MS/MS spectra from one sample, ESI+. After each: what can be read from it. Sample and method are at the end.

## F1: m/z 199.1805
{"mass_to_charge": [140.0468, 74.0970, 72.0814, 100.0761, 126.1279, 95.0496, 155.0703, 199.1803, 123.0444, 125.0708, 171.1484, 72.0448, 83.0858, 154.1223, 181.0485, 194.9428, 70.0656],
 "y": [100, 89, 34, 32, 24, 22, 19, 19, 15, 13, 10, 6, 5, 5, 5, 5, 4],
 "assignment": ["", "C4H12N+", "C4H10N+", "C5H10NO+ (loss of C6H13N)", "C8H16N+ (loss of C3H7NO)", "C6H7O+", "", "precursor", "", "", "", "C3H6NO+", "C6H11+", "C9H16NO+ (loss of C2H7N)", "", "", "C4H8N+"]}
ID: Likely formula C11H22N2O ([M+H]+, ion C11H23N2O+). Likely class: Organic carbonic acids and derivatives. It comes off at 99 s.
Ranked candidates for C11H22N2O [M+H]+: 3-cyclohexyl-1,1-diethylurea, CCN(CC)C(=O)NC1CCCCC1, p=27%; none of these, p=73%

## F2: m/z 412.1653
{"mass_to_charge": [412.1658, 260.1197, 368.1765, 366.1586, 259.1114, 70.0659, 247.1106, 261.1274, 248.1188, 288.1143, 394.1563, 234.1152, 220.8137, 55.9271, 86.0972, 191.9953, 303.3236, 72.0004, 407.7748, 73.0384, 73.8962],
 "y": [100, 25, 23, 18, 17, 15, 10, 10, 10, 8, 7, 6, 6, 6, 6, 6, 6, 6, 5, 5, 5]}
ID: Losses from the precursor: H2O to 394.1563, CO2 to 368.1765. It comes off at 206 s.

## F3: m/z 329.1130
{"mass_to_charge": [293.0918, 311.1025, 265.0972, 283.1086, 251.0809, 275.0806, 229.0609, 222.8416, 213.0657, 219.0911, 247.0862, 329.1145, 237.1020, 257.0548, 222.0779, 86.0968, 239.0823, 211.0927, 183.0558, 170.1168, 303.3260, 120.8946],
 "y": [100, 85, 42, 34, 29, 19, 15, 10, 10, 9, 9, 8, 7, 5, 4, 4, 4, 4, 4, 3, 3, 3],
 "assignment": ["", "C17H15N2O4+ (loss of H2O)", "C16H13N2O2+ (loss of CH2O2 + H2O)", "C16H15N2O3+ (loss of CH2O2)", "", "C14H13NO5+•", "C12H9N2O3+", "", "C12H9N2O2+", "", "", "precursor", "C15H13N2O+ (loss of C2H4O4)", "", "", "", "", "", "", "", "", ""]}
ID: Likely formula C17H16N2O5 ([M+H]+, ion C17H17N2O5+). Likely class: Harmala alkaloids. It comes off at 210 s.
Ranked candidates for C17H16N2O5 [M+H]+: O=C(O)c1cc2c([nH]c3ccccc32)c(C(=O)CCC(O)CO)n1 (in silico), p=17%; none of these, p=83%

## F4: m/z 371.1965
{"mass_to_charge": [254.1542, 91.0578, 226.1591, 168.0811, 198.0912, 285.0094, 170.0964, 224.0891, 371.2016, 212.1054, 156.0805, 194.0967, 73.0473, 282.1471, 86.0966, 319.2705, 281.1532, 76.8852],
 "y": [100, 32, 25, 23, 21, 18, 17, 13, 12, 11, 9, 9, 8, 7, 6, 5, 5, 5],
 "assignment": ["C17H20NO+", "", "C16H20N+", "C12H10N+", "C13H12NO+", "", "C12H12N+", "", "precursor", "C11H16O4+•", "C11H10N+", "C14H12N+", "", "", "C5H12N+", "", "", ""]}
ID: Ion formula probably C21H27N2O4+. It comes off at 235 s.

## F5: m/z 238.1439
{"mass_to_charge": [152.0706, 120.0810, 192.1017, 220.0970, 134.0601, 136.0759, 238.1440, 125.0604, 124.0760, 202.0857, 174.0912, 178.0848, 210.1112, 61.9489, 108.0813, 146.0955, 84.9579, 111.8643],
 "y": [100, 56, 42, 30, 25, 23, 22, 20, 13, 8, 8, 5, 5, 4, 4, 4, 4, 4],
 "assignment": ["C8H10NO2+ (loss of C5H10O)", "C8H10N+", "C11H14NO2+ (loss of C2H6O)", "", "C8H8NO+", "C8H10NO+", "precursor", "C7H9O2+", "C7H10NO+", "", "C11H12NO+ (loss of C2H8O2)", "", "", "", "C7H10N+", "", "", ""]}
ID: Likely formula C13H19NO3 ([M+H]+, ion C13H20NO3+). It comes off at 139 s.

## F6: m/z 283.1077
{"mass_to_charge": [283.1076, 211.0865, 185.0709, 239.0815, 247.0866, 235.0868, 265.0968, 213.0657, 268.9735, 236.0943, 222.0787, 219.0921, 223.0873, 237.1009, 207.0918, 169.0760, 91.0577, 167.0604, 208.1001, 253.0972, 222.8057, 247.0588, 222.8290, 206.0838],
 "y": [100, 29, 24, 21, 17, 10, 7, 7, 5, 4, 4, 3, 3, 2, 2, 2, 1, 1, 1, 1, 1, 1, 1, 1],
 "assignment": ["precursor", "C13H11N2O+ (loss of C3H4O2)", "C11H9N2O+ (loss of C5H6O2)", "C14H11N2O2+ (loss of C2H4O)", "C16H11N2O+ (loss of 2 H2O)", "C15H11N2O+ (loss of CH4O2)", "", "C12H9N2O2+ (loss of C4H6O)", "", "C15H12N2O+•", "C14H10N2O+•", "C15H11N2+ (loss of CH2O2 + H2O)", "C14H11N2O+ (loss of C2H4O2)", "", "C14H11N2+ (loss of C2H4O3)", "C11H9N2+", "", "C11H7N2+", "", "C15H13N2O2+ (loss of CH2O)", "", "", "", ""]}
ID: Likely formula C16H14N2O3 ([M+H]+, ion C16H15N2O3+). It comes off at 123 s.

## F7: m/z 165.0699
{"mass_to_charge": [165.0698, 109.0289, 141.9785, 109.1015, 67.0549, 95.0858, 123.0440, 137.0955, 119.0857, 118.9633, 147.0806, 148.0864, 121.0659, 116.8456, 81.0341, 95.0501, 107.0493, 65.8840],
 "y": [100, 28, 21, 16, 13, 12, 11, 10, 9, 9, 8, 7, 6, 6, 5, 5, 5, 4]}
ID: Ion formula probably C13H9+. Possibly formed in the source. It comes off at 202 s.

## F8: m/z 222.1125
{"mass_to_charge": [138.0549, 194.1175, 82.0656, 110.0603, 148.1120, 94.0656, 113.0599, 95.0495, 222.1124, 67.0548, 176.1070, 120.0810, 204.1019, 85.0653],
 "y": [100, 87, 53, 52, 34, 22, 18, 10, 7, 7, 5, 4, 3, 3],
 "assignment": ["C7H8NO2+ (loss of C5H8O)", "C11H16NO2+ (loss of CO)", "C5H8N+", "C6H8NO+", "C10H14N+ (loss of C2H2O3)", "C6H8N+", "C6H9O2+", "C6H7O+", "precursor", "C5H7+", "C11H14NO+ (loss of CH2O2)", "", "", ""]}
ID: Likely formula C12H15NO3 ([M+H]+, ion C12H16NO3+). It comes off at 186 s.
Ranked candidates for C12H15NO3 [M+H]+: CCC(C)C1C(=O)OCc2ccc(C=O)n21, p=31%; Cc1ccc(C=O)n1C1C(=O)OC(C)C1C (in silico), p=3%; none of these, p=66%

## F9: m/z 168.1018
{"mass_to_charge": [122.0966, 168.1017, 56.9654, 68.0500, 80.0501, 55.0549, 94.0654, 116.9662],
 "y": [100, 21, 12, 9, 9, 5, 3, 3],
 "assignment": ["C8H12N+ (loss of CH2O2)", "precursor", "", "C4H6N+", "C5H6N+ (loss of C4H8O2)", "C4H7+", "", ""]}
ID: Tentatively 3-methyl-2-pyrrol-1-ylbutanoic acid, CC(C)C(C(=O)O)n1cccc1 (C9H13NO2, [M+H]+). It comes off at 201 s.
Ranked candidates for C9H13NO2 [M+H]+: 3-methyl-2-pyrrol-1-ylbutanoic acid, CC(C)C(C(=O)O)n1cccc1, p=67%; 2-methyl-2-pyrrol-1-ylbutanoic acid, CCC(C)(C(=O)O)n1cccc1, p=3%; none of these, p=30%

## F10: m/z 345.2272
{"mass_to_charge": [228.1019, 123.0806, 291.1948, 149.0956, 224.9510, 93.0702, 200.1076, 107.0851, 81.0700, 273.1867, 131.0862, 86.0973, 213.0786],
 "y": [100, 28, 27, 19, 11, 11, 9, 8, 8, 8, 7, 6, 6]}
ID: Ion formula probably C18H33O6+. Some main peaks are unassigned, so the spectrum may be mixed. It comes off at 213 s.

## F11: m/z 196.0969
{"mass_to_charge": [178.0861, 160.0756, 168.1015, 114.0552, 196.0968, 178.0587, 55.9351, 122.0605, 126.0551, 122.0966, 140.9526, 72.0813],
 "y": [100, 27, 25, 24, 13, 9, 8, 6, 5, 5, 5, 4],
 "assignment": ["C10H12NO2+ (loss of H2O)", "C10H10NO+ (loss of 2 H2O)", "C9H14NO2+ (loss of CO)", "C5H8NO2+ (loss of C5H6O)", "precursor", "", "", "C7H8NO+ (loss of C3H6O2)", "C6H8NO2+ (loss of C4H6O)", "C8H12N+ (loss of C2H2O3)", "", "C4H10N+"]}
ID: Likely formula C10H13NO3 ([M+H]+, ion C10H14NO3+). It comes off at 146 s.
Ranked candidates for C10H13NO3 [M+H]+: CCCNc1c(O)cccc1C(=O)O, p=10%; 2-(4-hydroxyanilino)butanoic acid, CCC(Nc1ccc(O)cc1)C(=O)O, p=4%; none of these, p=86%

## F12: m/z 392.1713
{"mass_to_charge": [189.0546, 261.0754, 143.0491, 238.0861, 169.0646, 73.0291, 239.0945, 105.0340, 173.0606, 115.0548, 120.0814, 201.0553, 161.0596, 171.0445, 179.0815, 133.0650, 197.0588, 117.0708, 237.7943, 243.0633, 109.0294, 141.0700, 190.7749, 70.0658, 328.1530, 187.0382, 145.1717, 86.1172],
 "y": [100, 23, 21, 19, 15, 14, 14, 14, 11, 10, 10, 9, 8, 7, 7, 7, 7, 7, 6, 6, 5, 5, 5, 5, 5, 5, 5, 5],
 "assignment": ["C11H9O3+", "", "C10H7O+", "", "C12H9O+", "C3H5O2+", "C15H13NO2+•", "C7H5O+", "C11H9O2+", "C9H7+", "C8H10N+", "C12H9O3+", "C10H9O2+", "C11H7O2+", "", "C9H9O+", "", "C9H9+", "", "", "C6H5O2+", "C11H9+", "", "C4H8N+", "", "", "", ""]}
ID: Likely formula C20H25NO7 ([M+H]+, ion C20H26NO7+). It comes off at 226 s.

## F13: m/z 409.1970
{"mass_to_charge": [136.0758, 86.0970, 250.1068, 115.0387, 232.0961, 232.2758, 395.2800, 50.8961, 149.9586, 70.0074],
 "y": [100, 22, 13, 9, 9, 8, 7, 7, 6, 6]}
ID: Candidate ion formulas, none certain: C20H29N2O7+ (39% of fragment height). Low-mass fragments fit 136.0758 C8H10NO+, 86.0970 C5H12N+. It comes off at 174 s.

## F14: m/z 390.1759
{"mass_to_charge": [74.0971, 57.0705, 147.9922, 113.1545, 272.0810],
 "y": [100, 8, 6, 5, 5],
 "assignment": ["C4H12N+", "C4H9+", "", "", ""]}
ID: Ion formula probably C17H28NO9+. It comes off at 114 s.

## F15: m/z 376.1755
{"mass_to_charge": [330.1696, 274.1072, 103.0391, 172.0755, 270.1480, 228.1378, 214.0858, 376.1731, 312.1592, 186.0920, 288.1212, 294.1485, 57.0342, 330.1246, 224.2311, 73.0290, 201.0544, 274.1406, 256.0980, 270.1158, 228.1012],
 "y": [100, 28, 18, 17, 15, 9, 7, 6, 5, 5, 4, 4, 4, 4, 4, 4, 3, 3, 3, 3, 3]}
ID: Likely formula C20H25NO6 ([M+H]+, ion C20H26NO6+). It comes off at 217 s.

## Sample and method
The study covers: Botrytis cinerea, Bacillus subtilis
Acquired on: Q Exactive HF
Preparation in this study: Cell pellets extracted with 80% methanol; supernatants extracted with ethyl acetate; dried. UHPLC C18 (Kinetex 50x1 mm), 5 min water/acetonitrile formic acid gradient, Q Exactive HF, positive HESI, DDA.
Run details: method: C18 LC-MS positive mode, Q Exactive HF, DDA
Study: Botrytis-Bacillus - Interaction
Keywords: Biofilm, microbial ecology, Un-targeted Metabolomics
